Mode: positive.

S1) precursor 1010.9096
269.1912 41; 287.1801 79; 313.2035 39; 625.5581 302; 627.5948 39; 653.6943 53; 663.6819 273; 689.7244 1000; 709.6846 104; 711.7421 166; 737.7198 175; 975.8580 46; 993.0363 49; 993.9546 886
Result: Best ion formula, uncertain: C65H120NO6+. This scan alone may not settle the call. RT = 4391 s

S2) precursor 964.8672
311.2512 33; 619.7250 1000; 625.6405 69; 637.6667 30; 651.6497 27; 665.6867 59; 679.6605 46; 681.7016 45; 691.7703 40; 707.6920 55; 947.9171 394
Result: The ion is C63H114NO5+. This scan alone may not settle the call. RT = 4361 s

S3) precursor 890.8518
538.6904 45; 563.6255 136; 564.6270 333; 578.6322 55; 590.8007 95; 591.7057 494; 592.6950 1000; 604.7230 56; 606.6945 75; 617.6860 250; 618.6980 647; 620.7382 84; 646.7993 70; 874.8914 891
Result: Best ion formula, uncertain: C57H112NO5+. This scan alone may not settle the call. RT = 4378 s

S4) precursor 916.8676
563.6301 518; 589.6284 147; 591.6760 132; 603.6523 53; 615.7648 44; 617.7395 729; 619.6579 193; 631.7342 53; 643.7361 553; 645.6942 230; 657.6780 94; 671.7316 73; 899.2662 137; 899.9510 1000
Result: Best ion formula, uncertain: C59H114NO5+. This scan alone may not settle the call. RT = 4383 s

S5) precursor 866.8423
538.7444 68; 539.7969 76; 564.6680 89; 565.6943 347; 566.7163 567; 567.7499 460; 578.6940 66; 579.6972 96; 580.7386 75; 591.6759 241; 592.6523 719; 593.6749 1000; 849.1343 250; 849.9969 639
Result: Best ion formula, uncertain: C55H110NO5+. What was isolated is the M+2 isotope of that ion. RT = 4379 s

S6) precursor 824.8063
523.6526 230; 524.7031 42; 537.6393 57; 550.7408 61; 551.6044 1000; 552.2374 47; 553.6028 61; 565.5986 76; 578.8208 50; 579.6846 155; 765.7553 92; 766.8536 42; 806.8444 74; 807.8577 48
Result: Best ion formula, uncertain: C52H106NO5+. This scan alone may not settle the call. RT = 4367 s

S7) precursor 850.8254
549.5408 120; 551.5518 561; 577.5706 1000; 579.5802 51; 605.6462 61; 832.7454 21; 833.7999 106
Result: Best ion formula, uncertain: C54H108NO5+. This scan alone may not settle the call. Some main peaks are unassigned, so the spectrum may be mixed. RT = 4360 s

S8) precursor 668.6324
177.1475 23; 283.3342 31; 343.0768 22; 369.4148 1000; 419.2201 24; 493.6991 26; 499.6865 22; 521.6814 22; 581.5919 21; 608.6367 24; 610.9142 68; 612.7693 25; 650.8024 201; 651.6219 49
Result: The ion is C45H82NO2+. This scan alone may not settle the call. Some main peaks are unassigned, so the spectrum may be mixed. RT = 4393 s

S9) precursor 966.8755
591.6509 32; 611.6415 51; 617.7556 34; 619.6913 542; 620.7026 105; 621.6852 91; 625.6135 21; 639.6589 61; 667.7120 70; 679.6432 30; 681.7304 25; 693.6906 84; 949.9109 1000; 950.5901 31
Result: Best ion formula, uncertain: C63H114NO5+. What was isolated is the M+2 isotope of that ion. RT = 4369 s

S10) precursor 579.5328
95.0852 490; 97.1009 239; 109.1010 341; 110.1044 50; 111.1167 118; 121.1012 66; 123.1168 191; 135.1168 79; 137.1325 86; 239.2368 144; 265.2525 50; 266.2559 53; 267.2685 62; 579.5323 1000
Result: Best ion formula, uncertain: C37H71O4+. RT = 4385 s.
Peak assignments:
  m/z 579.5323 C37H71O4+ (precursor)
  m/z 267.2685 C18H35O+
  m/z 265.2525 C18H33O+
  m/z 239.2368 C16H31O+
  m/z 137.1325 C10H17+
  m/z 135.1168 C10H15+
  m/z 123.1168 C9H15+
  m/z 121.1012 C9H13+
  m/z 111.1167 C8H15+
  m/z 109.1010 C8H13+
  m/z 97.1009 C7H13+
  m/z 95.0852 C7H11+

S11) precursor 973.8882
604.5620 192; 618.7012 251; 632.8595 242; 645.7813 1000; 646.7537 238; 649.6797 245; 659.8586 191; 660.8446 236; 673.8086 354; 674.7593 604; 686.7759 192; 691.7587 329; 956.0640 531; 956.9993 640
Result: Best ion formula, uncertain: C61H117N2O6+. Another ion of the same compound would help confirm this. RT = 4359 s

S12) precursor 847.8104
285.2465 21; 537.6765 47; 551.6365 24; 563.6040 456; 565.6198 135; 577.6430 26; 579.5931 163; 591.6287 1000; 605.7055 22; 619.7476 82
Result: Best ion formula, uncertain: C55H107O5+. This scan alone may not settle the call. RT = 4380 s

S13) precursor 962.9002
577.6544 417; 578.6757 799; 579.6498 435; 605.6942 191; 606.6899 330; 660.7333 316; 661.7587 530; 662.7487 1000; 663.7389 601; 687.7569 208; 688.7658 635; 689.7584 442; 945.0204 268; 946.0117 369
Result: Best ion formula, uncertain: C61H118NO6+. What was isolated is the M+2 isotope of that ion. RT = 4385 s

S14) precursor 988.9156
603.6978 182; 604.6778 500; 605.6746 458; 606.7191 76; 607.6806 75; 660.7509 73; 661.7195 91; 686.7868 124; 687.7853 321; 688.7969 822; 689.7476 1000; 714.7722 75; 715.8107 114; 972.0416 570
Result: Best ion formula, uncertain: C63H120NO6+. What was isolated is the M+2 isotope of that ion. RT = 4390 s

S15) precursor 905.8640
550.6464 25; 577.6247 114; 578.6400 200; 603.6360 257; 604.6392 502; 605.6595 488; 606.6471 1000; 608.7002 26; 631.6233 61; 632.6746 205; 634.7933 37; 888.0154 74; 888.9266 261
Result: Best ion formula, uncertain: C57H113N2O5+. This scan alone may not settle the call. RT = 4381 s

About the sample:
Organism or sample type: Homo sapiens
Mass spectrometer: LTQ Orbitrap Velos
Method: lipidomics, positive mode
Treatment: MERS-CoV expressing RFP infection
Material: Calu-3 2B4 cells
Time: 7 hours
Project: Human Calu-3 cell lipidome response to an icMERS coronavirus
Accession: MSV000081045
